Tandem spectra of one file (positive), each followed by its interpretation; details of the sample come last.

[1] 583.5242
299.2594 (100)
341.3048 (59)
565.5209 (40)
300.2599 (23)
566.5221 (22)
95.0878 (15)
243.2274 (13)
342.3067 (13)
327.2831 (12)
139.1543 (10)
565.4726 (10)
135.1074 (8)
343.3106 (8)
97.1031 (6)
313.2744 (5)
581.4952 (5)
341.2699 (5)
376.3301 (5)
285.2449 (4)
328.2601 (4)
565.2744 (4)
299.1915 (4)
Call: Ion C36H71O5+, likely [M+H]+ of C36H70O5; structure open. A better scan would help confirm this. (p = 0.70). It comes off at 9.6 min.
Annotated peaks: 565.5209 C36H69O4+; 341.3048 C21H41O3+; 341.2699 C20H37O4+; 313.2744 C19H37O3+; 299.2594 C18H35O3+

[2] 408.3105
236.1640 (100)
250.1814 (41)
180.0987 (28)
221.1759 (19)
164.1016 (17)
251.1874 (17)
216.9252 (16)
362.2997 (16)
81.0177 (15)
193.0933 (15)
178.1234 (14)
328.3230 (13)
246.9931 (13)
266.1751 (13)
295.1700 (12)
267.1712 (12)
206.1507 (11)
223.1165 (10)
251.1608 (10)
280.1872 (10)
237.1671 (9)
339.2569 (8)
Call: Tentative composition C24H42NO4+. (p = 0.85). It comes off at 7.7 min.
Annotated peaks: 280.1872 C16H26NO3+; 266.1751 C15H24NO3+; 251.1608 C15H23O3+; 250.1814 C15H24NO2+; 236.1640 C14H22NO2+; 221.1759 C11H25O4+; 178.1234 C11H16NO+; 81.0177 CH5O4+

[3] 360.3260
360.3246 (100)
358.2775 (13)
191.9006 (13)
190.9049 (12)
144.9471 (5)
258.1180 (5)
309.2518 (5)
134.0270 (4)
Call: Tentative composition C22H43NNaO+. Another ion of the same compound would help confirm this. It comes off at 8.5 min.

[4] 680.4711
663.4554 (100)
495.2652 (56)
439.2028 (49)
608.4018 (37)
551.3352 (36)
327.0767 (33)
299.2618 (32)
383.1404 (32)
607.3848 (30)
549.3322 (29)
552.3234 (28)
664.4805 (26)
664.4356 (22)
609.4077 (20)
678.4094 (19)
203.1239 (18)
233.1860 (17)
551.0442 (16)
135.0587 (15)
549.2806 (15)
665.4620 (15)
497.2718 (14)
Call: Tentative composition C42H67NO4P+. A better scan would help confirm this. (p = 0.66). It comes off at 9.3 min.
Annotated peaks: 663.4554 C42H64O4P+; 609.4077 C38H58O4P+; 607.3848 C38H56O4P+; 552.3234 C33H47NO4P+; 495.2652 C30H40O4P+; 439.2028 C26H32O4P+; 383.1404 C22H24O4P+

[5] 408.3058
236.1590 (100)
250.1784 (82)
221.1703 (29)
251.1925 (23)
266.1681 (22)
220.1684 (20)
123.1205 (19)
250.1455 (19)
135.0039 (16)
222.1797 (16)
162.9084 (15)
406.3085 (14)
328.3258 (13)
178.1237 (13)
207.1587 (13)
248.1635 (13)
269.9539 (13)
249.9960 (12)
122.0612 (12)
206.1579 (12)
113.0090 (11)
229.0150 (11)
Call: Tentative composition C24H42NO4+. A better scan would help confirm this. Some main peaks are unassigned, so the spectrum may be mixed. It comes off at 7.7 min.

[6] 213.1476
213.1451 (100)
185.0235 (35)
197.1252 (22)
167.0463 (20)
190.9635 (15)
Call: Tentative composition C12H21O3+. Another ion of the same compound would help confirm this. It comes off at 3.9 min.

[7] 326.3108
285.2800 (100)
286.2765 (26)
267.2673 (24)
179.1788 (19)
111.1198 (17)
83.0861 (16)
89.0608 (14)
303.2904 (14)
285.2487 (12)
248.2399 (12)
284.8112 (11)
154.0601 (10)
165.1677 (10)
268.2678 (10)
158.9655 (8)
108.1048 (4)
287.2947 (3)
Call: Small ions: 89.0608 C4H9O2+, 83.0861 C6H11+. No formula scored well. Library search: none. It comes off at 8.2 min.

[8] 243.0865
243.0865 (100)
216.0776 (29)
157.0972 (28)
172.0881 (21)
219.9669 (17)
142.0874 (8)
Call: Likely lumichrome, Cc1cc2nc3[nH]c(=O)[nH]c(=O)c3nc2cc1C (C12H10N4O2, [M+H]+). It comes off at 3.1 min.

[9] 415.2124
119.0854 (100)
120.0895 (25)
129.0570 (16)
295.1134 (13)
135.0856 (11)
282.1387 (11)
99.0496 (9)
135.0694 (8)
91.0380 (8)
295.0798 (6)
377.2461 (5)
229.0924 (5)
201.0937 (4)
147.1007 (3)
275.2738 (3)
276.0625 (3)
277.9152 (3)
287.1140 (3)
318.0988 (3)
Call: Tentative composition C24H31O6+. (p = 0.59). It comes off at 5.2 min.
Annotated peaks: 295.1134 C15H19O6+; 119.0854 C9H11+; 91.0380 C3H7O3+

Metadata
Organism: Staphylococcus aureus
MS platform: maXis
Extract: ethyl acetate/methanol 50/50, SPE Oasis HLB
Clinical group: atopic dermatitis
Material: bacterial isolate extract
Title: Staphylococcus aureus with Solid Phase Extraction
Keywords: metabolomics, LC-MS
Accession: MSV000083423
